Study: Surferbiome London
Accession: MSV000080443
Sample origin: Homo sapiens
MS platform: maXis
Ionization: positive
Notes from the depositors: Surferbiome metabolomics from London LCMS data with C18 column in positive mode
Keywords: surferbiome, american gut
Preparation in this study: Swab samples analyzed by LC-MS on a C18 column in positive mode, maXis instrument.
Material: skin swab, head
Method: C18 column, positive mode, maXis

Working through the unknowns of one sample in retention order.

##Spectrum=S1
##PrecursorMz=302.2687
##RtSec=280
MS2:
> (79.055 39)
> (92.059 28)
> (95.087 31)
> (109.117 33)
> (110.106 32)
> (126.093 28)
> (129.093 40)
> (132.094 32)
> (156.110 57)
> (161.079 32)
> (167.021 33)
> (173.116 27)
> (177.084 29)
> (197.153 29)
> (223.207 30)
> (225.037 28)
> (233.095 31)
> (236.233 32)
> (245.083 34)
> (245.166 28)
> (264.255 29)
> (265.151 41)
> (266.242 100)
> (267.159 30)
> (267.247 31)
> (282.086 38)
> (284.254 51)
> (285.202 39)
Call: Best ion formula, uncertain: C17H36NO3+. A better scan would help confirm this. Some main peaks are unassigned, so the spectrum may be mixed.

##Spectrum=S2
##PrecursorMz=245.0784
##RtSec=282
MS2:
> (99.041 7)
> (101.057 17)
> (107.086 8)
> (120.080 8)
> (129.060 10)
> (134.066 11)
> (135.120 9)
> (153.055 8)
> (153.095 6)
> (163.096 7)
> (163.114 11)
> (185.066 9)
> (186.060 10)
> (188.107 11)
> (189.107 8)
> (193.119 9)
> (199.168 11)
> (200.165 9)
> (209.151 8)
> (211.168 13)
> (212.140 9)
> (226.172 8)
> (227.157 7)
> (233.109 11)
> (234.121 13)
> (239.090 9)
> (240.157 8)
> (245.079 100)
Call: Fragments with one fitting formula: 107.086 C8H11+.

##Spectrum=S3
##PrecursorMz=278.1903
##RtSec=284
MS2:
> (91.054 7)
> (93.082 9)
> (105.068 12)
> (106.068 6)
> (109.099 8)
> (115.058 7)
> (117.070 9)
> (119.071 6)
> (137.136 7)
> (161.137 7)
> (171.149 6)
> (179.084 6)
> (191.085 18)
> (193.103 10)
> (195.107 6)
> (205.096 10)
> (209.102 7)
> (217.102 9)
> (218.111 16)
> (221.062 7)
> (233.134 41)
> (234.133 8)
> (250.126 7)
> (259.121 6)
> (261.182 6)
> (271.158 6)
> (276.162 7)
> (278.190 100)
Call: The ion is C20H24N+.

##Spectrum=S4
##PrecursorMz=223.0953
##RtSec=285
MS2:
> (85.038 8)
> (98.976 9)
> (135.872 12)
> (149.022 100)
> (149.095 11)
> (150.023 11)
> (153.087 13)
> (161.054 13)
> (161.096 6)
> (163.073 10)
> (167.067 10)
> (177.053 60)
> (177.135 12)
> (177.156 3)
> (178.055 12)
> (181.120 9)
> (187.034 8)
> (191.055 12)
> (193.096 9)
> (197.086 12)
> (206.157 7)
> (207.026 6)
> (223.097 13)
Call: Likely Diethyl phthalate, CCOC(=O)c1ccccc1C(=O)OCC (C12H14O4, [M+H]+). A better scan would help confirm this.
Candidates for C12H14O4 [M+H]+, with the chance of each: Diethyl phthalate, CCOC(=O)c1ccccc1C(=O)OCC (0.75); other (0.25)
Fragment ions: 149.022 C8H5O3+ (C4H10O lost); 149.095 C10H13O+ (C2H2O3 lost); 161.096 C11H13O+ (CH2O3 lost); 177.053 C10H9O3+ (C2H6O lost); 223.097 C12H15O4+ precursor

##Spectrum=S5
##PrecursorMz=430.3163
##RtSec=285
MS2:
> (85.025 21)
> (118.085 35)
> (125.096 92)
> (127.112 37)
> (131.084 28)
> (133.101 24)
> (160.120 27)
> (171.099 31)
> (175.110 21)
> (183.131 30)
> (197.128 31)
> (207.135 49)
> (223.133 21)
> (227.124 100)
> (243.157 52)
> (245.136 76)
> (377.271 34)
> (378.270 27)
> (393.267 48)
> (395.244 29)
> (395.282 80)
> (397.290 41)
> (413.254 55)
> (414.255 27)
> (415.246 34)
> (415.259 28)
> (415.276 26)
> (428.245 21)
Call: Fragments with one fitting formula: 133.101 C10H13+, 125.096 C8H13O+, 118.085 C5H12NO2+.

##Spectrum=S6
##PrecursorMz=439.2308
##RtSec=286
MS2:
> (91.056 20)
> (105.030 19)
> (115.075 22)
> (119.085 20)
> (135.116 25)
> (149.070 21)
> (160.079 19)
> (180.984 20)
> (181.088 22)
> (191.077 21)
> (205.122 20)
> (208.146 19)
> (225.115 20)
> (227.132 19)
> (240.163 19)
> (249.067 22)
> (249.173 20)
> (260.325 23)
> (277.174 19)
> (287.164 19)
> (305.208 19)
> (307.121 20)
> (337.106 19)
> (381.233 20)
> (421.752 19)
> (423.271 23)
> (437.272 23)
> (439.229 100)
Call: Best ion formula, uncertain: C21H36NaO8+. This ion alone may not settle the call. Some main peaks are unassigned, so the spectrum may be mixed.

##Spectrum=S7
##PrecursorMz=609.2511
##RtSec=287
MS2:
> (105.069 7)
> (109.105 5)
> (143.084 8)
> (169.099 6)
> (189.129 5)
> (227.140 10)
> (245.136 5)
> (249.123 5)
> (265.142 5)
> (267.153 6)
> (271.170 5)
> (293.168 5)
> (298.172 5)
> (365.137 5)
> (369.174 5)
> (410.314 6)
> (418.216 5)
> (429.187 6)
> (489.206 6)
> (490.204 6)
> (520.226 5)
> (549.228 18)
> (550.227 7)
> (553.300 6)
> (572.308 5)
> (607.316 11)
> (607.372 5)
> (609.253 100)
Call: Best ion formula, uncertain: C28H42NaO13+.
Fragment ions: 105.069 C8H9+; 143.084 C11H11+; 169.099 C13H13+; 227.140 C14H20NaO+; 249.123 C16H18NaO+; 265.142 C15H21O4+; 298.172 C23H22+•; 369.174 C15H29O10+; 429.187 C22H30NaO7+; 489.206 C24H34NaO9+; 490.204 C22H34O12+•; 549.228 C26H38NaO11+ (C2H4O2 lost); 609.253 C28H42NaO13+ precursor

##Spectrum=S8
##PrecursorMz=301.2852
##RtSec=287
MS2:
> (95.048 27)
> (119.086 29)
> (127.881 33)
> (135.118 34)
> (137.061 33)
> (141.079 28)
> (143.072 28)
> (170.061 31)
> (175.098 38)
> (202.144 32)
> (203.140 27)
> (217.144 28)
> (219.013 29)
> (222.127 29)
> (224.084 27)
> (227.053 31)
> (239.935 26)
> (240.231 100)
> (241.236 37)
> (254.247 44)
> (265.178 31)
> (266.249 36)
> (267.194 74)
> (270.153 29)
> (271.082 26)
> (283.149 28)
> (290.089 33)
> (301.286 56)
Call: Best ion formula, uncertain: C17H37N2O2+. A better scan would help confirm this. Some main peaks are unassigned, so the spectrum may be mixed.

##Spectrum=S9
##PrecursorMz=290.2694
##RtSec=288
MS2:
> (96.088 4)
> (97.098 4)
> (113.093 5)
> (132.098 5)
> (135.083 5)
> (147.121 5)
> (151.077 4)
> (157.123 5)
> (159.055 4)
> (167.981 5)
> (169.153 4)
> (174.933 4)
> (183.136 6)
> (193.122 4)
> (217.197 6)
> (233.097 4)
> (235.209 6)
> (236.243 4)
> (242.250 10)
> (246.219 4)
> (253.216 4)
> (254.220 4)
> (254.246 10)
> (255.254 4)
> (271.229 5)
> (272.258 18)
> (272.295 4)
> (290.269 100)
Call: Best ion formula, uncertain: C16H36NO3+.

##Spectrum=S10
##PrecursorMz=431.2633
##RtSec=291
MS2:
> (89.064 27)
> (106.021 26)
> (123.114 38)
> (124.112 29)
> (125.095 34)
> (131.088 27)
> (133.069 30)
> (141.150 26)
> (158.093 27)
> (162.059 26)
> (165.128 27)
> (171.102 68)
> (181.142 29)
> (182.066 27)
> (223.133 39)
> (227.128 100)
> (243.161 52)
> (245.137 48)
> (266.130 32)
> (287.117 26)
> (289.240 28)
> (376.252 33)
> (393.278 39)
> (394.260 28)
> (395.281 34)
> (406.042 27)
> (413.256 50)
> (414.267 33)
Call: Fragments with one fitting formula: 124.112 C8H14N+.

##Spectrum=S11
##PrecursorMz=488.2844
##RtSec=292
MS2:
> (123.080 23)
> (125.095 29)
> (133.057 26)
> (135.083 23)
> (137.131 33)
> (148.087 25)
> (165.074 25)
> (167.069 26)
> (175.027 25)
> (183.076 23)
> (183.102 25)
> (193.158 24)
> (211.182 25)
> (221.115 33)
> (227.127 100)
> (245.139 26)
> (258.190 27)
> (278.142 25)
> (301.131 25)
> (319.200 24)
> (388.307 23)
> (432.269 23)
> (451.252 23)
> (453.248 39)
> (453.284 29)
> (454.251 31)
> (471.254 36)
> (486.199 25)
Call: Neutral losses: NH3 to 471.254. Fragments with one fitting formula: 123.080 C8H11O+.

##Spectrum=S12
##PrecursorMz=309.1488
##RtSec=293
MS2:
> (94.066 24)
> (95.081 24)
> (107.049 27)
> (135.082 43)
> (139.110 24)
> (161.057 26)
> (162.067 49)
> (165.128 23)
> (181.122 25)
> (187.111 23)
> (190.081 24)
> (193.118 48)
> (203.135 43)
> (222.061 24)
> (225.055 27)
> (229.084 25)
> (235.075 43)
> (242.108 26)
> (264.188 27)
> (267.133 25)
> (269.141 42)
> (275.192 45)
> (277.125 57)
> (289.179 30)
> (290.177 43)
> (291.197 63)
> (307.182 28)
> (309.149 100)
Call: Best ion formula, uncertain: C20H21O3+. A better scan would help confirm this. Some main peaks are unassigned, so the spectrum may be mixed.

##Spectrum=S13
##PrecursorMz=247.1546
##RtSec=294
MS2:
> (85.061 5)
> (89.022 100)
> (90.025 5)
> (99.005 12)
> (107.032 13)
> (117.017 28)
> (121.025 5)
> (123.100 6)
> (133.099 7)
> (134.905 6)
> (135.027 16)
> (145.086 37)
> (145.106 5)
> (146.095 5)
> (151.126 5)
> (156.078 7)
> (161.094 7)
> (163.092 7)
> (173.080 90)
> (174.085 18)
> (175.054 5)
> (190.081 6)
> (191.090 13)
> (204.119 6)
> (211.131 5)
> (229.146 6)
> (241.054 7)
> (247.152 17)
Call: Likely formula C12H22O5 ([M+H]+, ion C12H23O5+). A better scan would help confirm this.
Candidates for C12H22O5 [M+H]+, with the chance of each: dibutyl (s)-malate, CCCCOC(=O)CC(O)C(=O)OCCCC (0.17); butyl 2-(2-butoxy-2-oxoethoxy)acetate, CCCCOC(=O)COCC(=O)OCCCC (0.05); other (0.78)
Fragment ions: 117.017 C4H5O4+; 145.086 C7H13O3+; 173.080 C8H13O4+ (C4H10O lost); 191.090 C8H15O5+ (C4H8 lost); 211.131 C12H19O3+ (2 H2O lost); 247.152 C12H23O5+ precursor

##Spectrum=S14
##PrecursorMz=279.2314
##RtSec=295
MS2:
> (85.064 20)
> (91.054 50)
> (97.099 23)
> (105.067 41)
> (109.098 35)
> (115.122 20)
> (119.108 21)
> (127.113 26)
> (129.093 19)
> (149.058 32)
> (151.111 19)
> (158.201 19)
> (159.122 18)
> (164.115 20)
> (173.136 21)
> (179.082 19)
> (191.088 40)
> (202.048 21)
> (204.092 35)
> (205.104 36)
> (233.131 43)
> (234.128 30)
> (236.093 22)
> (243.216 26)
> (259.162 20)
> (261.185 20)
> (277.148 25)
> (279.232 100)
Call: Best ion formula, uncertain: C18H31O2+. A better scan would help confirm this. Some main peaks are unassigned, so the spectrum may be mixed.

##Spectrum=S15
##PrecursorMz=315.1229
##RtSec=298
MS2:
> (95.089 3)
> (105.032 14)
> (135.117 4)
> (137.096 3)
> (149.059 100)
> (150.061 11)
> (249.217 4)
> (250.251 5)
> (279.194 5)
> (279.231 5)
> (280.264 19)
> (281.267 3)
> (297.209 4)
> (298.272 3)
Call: Likely formula C18H18O5 ([M+H]+, ion C18H19O5+).
Candidates for C18H18O5 [M+H]+, with the chance of each: Diethylene glycol dibenzoate, O=C(OCCOCCOC(=O)c1ccccc1)c1ccccc1 (0.32); other (0.68)
Fragment ions: 149.059 C9H9O2+
